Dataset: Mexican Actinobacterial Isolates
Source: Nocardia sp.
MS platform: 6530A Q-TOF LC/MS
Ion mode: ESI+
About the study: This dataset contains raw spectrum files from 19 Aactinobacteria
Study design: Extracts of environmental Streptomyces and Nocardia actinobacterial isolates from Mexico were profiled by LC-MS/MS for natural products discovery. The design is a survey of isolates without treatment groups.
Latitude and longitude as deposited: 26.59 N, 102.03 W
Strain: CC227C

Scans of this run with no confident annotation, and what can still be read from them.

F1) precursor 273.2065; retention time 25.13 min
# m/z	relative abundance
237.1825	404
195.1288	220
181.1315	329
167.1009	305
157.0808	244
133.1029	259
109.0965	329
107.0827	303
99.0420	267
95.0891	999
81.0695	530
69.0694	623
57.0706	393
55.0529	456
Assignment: Best ion formula, uncertain: C15H29O4+. This scan alone may not settle the call. Some main peaks are unassigned, so the spectrum may be mixed.

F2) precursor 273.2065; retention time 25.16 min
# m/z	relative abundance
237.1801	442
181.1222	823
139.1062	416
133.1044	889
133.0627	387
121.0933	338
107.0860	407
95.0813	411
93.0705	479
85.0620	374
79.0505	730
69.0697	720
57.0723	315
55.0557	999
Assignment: Small ions: 69.0697 C5H9+, 55.0557 C4H7+.

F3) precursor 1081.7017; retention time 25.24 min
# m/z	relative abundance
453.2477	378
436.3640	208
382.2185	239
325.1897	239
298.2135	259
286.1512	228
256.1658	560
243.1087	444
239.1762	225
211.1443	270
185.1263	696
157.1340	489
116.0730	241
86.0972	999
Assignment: Small ions: 86.0972 C5H12N+. Possible markers: 86.0972 (leucine or isoleucine immonium).
